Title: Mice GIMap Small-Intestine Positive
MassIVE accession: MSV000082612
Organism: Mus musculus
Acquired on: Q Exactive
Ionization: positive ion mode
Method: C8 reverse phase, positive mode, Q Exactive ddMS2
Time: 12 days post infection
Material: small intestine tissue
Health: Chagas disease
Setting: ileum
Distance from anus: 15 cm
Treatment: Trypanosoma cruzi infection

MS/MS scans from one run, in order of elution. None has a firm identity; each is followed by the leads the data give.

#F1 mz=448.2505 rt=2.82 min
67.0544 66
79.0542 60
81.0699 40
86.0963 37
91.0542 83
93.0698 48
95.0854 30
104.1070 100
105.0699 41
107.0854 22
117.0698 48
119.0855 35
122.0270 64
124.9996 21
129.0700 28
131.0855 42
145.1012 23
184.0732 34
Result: Tentative formulas, best first: C25H38NO4S+ 0.82. If right, neutral C25H37NO4S, [M+H]+. Assuming C25H38NO4S+: fragment formulas: 145.1012 C11H13+, 131.0855 C10H11+, 129.0700 C10H9+, 122.0270 C3H8NO2S+, 119.0855 C9H11+, 117.0698 C9H9+, 107.0854 C8H11+, 105.0699 C8H9+, 104.1070 C5H14NO+, 95.0854 C7H11+, 93.0698 C7H9+, 91.0542 C7H7+, 86.0963 C5H12N+, 81.0699 C6H9+, 79.0542 C6H7+, 67.0544 C5H7+.

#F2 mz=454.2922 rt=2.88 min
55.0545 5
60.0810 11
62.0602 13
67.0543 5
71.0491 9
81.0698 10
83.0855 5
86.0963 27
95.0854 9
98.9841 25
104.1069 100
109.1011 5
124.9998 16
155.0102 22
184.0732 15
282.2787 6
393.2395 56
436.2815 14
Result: Likely formula C21H44NO7P ([M+H]+, ion C21H45NO7P+). Class: Glycerophospholipids.
Peak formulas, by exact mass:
  m/z 55.0545 C4H7+
  m/z 60.0810 C3H10N+
  m/z 62.0602 C2H8NO+
  m/z 67.0543 C5H7+
  m/z 71.0491 C4H7O+
  m/z 81.0698 C6H9+
  m/z 83.0855 C6H11+
  m/z 86.0963 C5H12N+
  m/z 95.0854 C7H11+
  m/z 98.9841 H4O4P+
  m/z 104.1069 C5H14NO+
  m/z 109.1011 C8H13+
  m/z 124.9998 C2H6O4P+
  m/z 155.0102 C3H8O5P+
  m/z 184.0732 C5H15NO4P+
  m/z 282.2787 C18H36NO+
  m/z 393.2395 C19H38O6P+ (loss of C2H7NO)
  m/z 436.2815 C21H43NO6P+ (loss of H2O)

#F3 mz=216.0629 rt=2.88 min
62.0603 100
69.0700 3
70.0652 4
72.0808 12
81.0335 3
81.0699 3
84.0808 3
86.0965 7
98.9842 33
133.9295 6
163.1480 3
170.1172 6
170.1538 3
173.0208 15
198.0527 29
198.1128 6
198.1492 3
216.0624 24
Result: Likely glycerol-3-phosphoethanolamine, NCCOP(=O)(O)OCC(O)CO (C5H14NO6P, [M+H]+).
Peak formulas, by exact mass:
  m/z 62.0603 C2H8NO+
  m/z 72.0808 C4H10N+
  m/z 86.0965 C5H12N+
  m/z 98.9842 H4O4P+
  m/z 173.0208 C3H10O6P+ (loss of C2H5N)
  m/z 198.0527 C5H13NO5P+ (loss of H2O)
  m/z 216.0624 C5H15NO6P+ (precursor)
Possible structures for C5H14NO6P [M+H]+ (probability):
  glycerol-3-phosphoethanolamine, NCCOP(=O)(O)OCC(O)CO, p=86%
  not listed, p=14%

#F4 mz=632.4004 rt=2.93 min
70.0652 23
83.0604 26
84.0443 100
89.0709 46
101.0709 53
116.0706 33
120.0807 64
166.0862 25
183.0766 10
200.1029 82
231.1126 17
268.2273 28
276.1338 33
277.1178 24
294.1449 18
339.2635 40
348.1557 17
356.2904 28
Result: [M+H]+ of C33H53N5O7; probably CCCCCCCCCCCCCC(=O)NCC(=O)NC(C)C(=O)NC(CCC(N)=O)C(=O)NC(Cc1ccccc1)C(=O)O or a near isomer.
Peak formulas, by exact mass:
  m/z 70.0652 C4H8N+
  m/z 83.0604 C4H7N2+
  m/z 84.0443 C4H6NO+
  m/z 89.0709 C3H9N2O+
  m/z 101.0709 C4H9N2O+
  m/z 116.0706 C5H10NO2+
  m/z 120.0807 C8H10N+
  m/z 166.0862 C9H12NO2+
  m/z 183.0766 C8H11N2O3+
  m/z 200.1029 C8H14N3O3+
  m/z 231.1126 C13H15N2O2+
  m/z 268.2273 C16H30NO2+
  m/z 276.1338 C14H18N3O3+
  m/z 277.1178 C14H17N2O4+
  m/z 294.1449 C14H20N3O4+
  m/z 339.2635 C19H35N2O3+
  m/z 348.1557 C17H22N3O5+
  m/z 356.2904 C19H38N3O3+
Possible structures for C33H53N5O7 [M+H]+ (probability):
  CCCCCCCCCCCCCC(=O)NCC(=O)NC(C)C(=O)NC(CCC(N)=O)C(=O)NC(Cc1ccccc1)C(=O)O, p=72%
  not listed, p=28%

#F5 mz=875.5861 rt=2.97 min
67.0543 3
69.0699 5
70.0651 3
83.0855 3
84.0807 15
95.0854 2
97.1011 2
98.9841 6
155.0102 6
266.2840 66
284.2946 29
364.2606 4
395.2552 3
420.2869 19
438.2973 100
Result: Best ion formula, uncertain: C42H89N2O12P2+.
Peak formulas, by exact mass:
  m/z 69.0699 C5H9+
  m/z 84.0807 C5H10N+
  m/z 98.9841 H4O4P+
  m/z 155.0102 C3H8O5P+
  m/z 266.2840 C18H36N+
  m/z 284.2946 C18H38NO+
  m/z 420.2869 C21H43NO5P+
  m/z 438.2973 C21H45NO6P+

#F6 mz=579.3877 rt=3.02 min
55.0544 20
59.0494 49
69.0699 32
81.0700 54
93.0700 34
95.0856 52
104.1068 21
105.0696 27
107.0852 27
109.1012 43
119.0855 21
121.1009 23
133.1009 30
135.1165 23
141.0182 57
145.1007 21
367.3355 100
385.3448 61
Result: Fragments with one fitting formula: 145.1007 C11H13+, 141.0182 C6H5O4+, 135.1165 C10H15+, 133.1009 C10H13+, 121.1009 C9H13+, 119.0855 C9H11+, 109.1012 C8H13+, 107.0852 C8H11+, 105.0696 C8H9+, 104.1068 C5H14NO+, 95.0856 C7H11+, 93.0700 C7H9+, 81.0700 C6H9+, 69.0699 C5H9+, 59.0494 C3H7O+, 55.0544 C4H7+.

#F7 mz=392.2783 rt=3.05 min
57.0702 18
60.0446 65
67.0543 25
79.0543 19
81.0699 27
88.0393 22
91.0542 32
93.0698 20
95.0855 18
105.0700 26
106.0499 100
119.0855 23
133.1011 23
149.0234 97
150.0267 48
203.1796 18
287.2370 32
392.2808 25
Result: Probably FA 20:4 amide of serine, C23H37NO4, as [M+H]+.
Peak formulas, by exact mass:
  m/z 57.0702 C4H9+
  m/z 60.0446 C2H6NO+
  m/z 67.0543 C5H7+
  m/z 79.0543 C6H7+
  m/z 81.0699 C6H9+
  m/z 88.0393 C3H6NO2+
  m/z 91.0542 C7H7+
  m/z 93.0698 C7H9+
  m/z 95.0855 C7H11+
  m/z 105.0700 C8H9+
  m/z 106.0499 C3H8NO3+
  m/z 119.0855 C9H11+
  m/z 133.1011 C10H13+
  m/z 149.0234 C8H5O3+
  m/z 203.1796 C15H23+
  m/z 287.2370 C20H31O+
  m/z 392.2808 C23H38NO4+ (precursor)

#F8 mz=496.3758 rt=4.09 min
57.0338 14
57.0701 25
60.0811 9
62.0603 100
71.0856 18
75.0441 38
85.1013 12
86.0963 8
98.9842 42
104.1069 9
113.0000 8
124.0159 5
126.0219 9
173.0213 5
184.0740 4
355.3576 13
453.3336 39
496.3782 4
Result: A weak lead: LPE O-20:0, C25H54NO6P, [M+H]+.
Peak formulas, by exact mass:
  m/z 57.0338 C3H5O+
  m/z 57.0701 C4H9+
  m/z 60.0811 C3H10N+
  m/z 62.0603 C2H8NO+
  m/z 71.0856 C5H11+
  m/z 75.0441 C3H7O2+
  m/z 85.1013 C6H13+
  m/z 86.0963 C5H12N+
  m/z 98.9842 H4O4P+
  m/z 104.1069 C5H14NO+
  m/z 113.0000 CH6O4P+
  m/z 124.0159 C2H7NO3P+
  m/z 173.0213 C3H10O6P+
  m/z 184.0740 C5H15NO4P+
  m/z 355.3576 C23H47O2+
  m/z 453.3336 C23H50O6P+ (loss of C2H5N)
  m/z 496.3782 C25H55NO6P+ (precursor)

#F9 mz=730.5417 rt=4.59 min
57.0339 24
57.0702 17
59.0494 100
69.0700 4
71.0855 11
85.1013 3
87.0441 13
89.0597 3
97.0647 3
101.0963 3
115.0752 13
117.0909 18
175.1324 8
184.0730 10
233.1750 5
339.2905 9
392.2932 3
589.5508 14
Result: Fragments with one fitting formula: 117.0909 C6H13O2+, 115.0752 C6H11O2+, 87.0441 C4H7O2+, 71.0855 C5H11+, 59.0494 C3H7O+, 57.0702 C4H9+, 57.0339 C3H5O+. Tentative formulas, best first: C47H72NO5+ 0.11.

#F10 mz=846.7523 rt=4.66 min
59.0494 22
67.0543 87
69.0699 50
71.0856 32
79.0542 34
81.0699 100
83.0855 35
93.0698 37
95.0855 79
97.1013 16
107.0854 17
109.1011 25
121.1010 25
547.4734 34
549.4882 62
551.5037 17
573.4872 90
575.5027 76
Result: The ion is C53H100NO6+. Class: Glycerolipids. A better scan would help confirm this.
Peak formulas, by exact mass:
  m/z 59.0494 C3H7O+
  m/z 67.0543 C5H7+
  m/z 69.0699 C5H9+
  m/z 71.0856 C5H11+
  m/z 79.0542 C6H7+
  m/z 81.0699 C6H9+
  m/z 83.0855 C6H11+
  m/z 93.0698 C7H9+
  m/z 95.0855 C7H11+
  m/z 97.1013 C7H13+
  m/z 107.0854 C8H11+
  m/z 109.1011 C8H13+
  m/z 121.1010 C9H13+
  m/z 547.4734 C35H63O4+
  m/z 549.4882 C35H65O4+
  m/z 551.5037 C35H67O4+
  m/z 573.4872 C37H65O4+
  m/z 575.5027 C37H67O4+

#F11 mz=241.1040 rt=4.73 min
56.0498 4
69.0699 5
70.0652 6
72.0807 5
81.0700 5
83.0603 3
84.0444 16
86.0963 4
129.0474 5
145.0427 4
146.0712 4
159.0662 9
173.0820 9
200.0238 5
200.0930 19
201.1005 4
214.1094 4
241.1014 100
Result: Fragments with one fitting formula: 173.0820 C9H9N4+, 159.0662 C8H7N4+, 146.0712 C8H8N3+, 86.0963 C5H12N+, 83.0603 C4H7N2+, 81.0700 C6H9+, 72.0807 C4H10N+, 69.0699 C5H9+.

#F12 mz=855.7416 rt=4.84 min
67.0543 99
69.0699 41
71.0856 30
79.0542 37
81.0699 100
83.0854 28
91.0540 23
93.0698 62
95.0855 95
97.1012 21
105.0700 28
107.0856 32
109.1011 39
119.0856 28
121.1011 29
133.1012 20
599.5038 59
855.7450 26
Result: Fragments with one fitting formula: 133.1012 C10H13+, 121.1011 C9H13+, 119.0856 C9H11+, 109.1011 C8H13+, 107.0856 C8H11+, 105.0700 C8H9+, 97.1012 C7H13+, 95.0855 C7H11+, 93.0698 C7H9+, 91.0540 C7H7+, 83.0854 C6H11+, 81.0699 C6H9+, 79.0542 C6H7+, 71.0856 C5H11+, 69.0699 C5H9+, 67.0543 C5H7+.

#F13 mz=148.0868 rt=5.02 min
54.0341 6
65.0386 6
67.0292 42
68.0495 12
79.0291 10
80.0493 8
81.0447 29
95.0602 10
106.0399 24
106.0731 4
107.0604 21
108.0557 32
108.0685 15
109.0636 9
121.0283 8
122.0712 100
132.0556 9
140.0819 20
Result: Best ion formula, uncertain: C8H10N3+.
Peak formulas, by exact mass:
  m/z 54.0341 C3H4N+ (loss of C5H6N2)
  m/z 65.0386 C5H5+ (loss of C3H5N3)
  m/z 67.0292 C3H3N2+ (loss of C5H7N)
  m/z 68.0495 C4H6N+ (loss of C4H4N2)
  m/z 79.0291 C4H3N2+ (loss of C4H7N)
  m/z 80.0493 C5H6N+ (loss of C3H4N2)
  m/z 81.0447 C4H5N2+ (loss of C4H5N)
  m/z 95.0602 C5H7N2+ (loss of C3H3N)
  m/z 106.0399 C5H4N3+ (loss of C3H6)
  m/z 107.0604 C6H7N2+ (loss of C2H3N)
  m/z 108.0557 C5H6N3+ (loss of C3H4)
  m/z 108.0685 C6H8N2+•
  m/z 122.0712 C6H8N3+ (loss of C2H2)
  m/z 132.0556 C7H6N3+ (loss of CH4)

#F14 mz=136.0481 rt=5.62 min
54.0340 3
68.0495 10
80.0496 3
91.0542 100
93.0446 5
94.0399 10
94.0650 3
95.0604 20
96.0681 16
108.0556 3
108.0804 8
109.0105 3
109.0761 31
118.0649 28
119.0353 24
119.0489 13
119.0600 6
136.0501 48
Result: The ion is C4H7N3NaO+. This ion alone may not settle the call.

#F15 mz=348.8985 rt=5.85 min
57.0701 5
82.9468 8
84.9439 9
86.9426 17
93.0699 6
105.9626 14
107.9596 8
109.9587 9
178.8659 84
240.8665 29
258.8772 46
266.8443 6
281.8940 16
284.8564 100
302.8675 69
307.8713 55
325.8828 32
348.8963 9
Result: Likely inorganic or metal-containing ion.

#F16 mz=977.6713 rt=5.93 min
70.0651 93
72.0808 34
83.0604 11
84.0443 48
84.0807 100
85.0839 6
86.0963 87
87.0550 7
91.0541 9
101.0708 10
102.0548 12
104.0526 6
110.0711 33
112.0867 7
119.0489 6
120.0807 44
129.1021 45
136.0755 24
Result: Fragments with one fitting formula: 136.0755 C8H10NO+, 129.1021 C6H13N2O+, 120.0807 C8H10N+, 112.0867 C5H10N3+, 110.0711 C5H8N3+, 102.0548 C4H8NO2+, 101.0708 C4H9N2O+, 91.0541 C7H7+, 87.0550 C3H7N2O+, 86.0963 C5H12N+, 84.0807 C5H10N+, 84.0443 C4H6NO+, 83.0604 C4H7N2+, 72.0808 C4H10N+, 70.0651 C4H8N+.

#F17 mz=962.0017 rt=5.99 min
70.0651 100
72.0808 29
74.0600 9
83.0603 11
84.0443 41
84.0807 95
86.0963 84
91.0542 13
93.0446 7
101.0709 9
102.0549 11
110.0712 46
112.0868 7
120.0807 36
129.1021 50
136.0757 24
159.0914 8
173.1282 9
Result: Fragments with one fitting formula: 173.1282 C8H17N2O2+, 159.0914 C10H11N2+, 136.0757 C8H10NO+, 129.1021 C6H13N2O+, 120.0807 C8H10N+, 112.0868 C5H10N3+, 110.0712 C5H8N3+, 102.0549 C4H8NO2+, 101.0709 C4H9N2O+, 93.0446 C5H5N2+, 91.0542 C7H7+, 86.0963 C5H12N+, 84.0807 C5H10N+, 84.0443 C4H6NO+, 83.0603 C4H7N2+, 74.0600 C3H8NO+, 72.0808 C4H10N+, 70.0651 C4H8N+.

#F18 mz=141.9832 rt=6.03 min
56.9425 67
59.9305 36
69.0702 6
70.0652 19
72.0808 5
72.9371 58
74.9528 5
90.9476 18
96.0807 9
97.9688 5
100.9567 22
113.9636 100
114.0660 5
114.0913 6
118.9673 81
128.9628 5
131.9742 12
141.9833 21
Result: Likely inorganic or metal-containing ion.

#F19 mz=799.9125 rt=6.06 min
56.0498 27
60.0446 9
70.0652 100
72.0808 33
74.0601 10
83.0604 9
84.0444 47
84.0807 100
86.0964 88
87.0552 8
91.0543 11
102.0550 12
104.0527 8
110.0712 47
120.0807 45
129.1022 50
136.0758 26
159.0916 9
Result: Fragments with one fitting formula: 159.0916 C10H11N2+, 136.0758 C8H10NO+, 129.1022 C6H13N2O+, 120.0807 C8H10N+, 110.0712 C5H8N3+, 102.0550 C4H8NO2+, 91.0543 C7H7+, 87.0552 C3H7N2O+, 86.0964 C5H12N+, 84.0807 C5H10N+, 84.0444 C4H6NO+, 83.0604 C4H7N2+, 74.0601 C3H8NO+, 72.0808 C4H10N+, 70.0652 C4H8N+, 60.0446 C2H6NO+, 56.0498 C3H6N+.

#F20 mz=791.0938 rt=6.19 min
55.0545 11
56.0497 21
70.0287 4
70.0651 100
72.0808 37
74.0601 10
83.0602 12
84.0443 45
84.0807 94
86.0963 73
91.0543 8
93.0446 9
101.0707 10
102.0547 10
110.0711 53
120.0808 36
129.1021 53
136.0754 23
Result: Fragments with one fitting formula: 136.0754 C8H10NO+, 129.1021 C6H13N2O+, 120.0808 C8H10N+, 110.0711 C5H8N3+, 102.0547 C4H8NO2+, 101.0707 C4H9N2O+, 93.0446 C5H5N2+, 91.0543 C7H7+, 86.0963 C5H12N+, 84.0807 C5H10N+, 84.0443 C4H6NO+, 83.0602 C4H7N2+, 74.0601 C3H8NO+, 72.0808 C4H10N+, 70.0651 C4H8N+, 56.0497 C3H6N+, 55.0545 C4H7+.

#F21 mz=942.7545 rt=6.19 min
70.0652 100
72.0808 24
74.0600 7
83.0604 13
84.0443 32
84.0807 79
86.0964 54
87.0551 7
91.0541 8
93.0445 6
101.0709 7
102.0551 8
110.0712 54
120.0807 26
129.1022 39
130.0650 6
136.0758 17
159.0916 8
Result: Fragments with one fitting formula: 159.0916 C10H11N2+, 136.0758 C8H10NO+, 130.0650 C9H8N+, 129.1022 C6H13N2O+, 120.0807 C8H10N+, 110.0712 C5H8N3+, 102.0551 C4H8NO2+, 101.0709 C4H9N2O+, 93.0445 C5H5N2+, 91.0541 C7H7+, 87.0551 C3H7N2O+, 86.0964 C5H12N+, 84.0807 C5H10N+, 84.0443 C4H6NO+, 83.0604 C4H7N2+, 74.0600 C3H8NO+, 72.0808 C4H10N+, 70.0652 C4H8N+.

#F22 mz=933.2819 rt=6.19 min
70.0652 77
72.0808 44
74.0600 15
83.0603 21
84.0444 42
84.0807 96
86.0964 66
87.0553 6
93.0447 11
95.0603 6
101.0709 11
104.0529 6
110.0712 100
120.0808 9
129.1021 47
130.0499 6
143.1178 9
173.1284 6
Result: Fragments with one fitting formula: 173.1284 C8H17N2O2+, 143.1178 C7H15N2O+, 130.0499 C5H8NO3+, 129.1021 C6H13N2O+, 120.0808 C8H10N+, 110.0712 C5H8N3+, 101.0709 C4H9N2O+, 95.0603 C5H7N2+, 93.0447 C5H5N2+, 87.0553 C3H7N2O+, 86.0964 C5H12N+, 84.0807 C5H10N+, 84.0444 C4H6NO+, 83.0603 C4H7N2+, 74.0600 C3H8NO+, 72.0808 C4H10N+, 70.0652 C4H8N+.

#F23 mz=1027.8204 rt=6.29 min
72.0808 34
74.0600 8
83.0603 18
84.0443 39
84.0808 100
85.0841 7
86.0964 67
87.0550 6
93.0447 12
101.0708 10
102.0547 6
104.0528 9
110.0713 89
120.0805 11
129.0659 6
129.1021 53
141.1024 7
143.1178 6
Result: Fragments with one fitting formula: 143.1178 C7H15N2O+, 141.1024 C7H13N2O+, 129.1021 C6H13N2O+, 129.0659 C5H9N2O2+, 120.0805 C8H10N+, 110.0713 C5H8N3+, 102.0547 C4H8NO2+, 101.0708 C4H9N2O+, 93.0447 C5H5N2+, 87.0550 C3H7N2O+, 86.0964 C5H12N+, 84.0808 C5H10N+, 84.0443 C4H6NO+, 83.0603 C4H7N2+, 74.0600 C3H8NO+, 72.0808 C4H10N+.

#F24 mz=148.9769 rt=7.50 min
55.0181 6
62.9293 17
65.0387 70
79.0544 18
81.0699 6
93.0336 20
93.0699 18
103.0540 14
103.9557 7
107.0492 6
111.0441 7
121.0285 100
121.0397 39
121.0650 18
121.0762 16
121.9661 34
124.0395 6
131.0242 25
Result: Losses from the precursor: HCN to 121.9661.
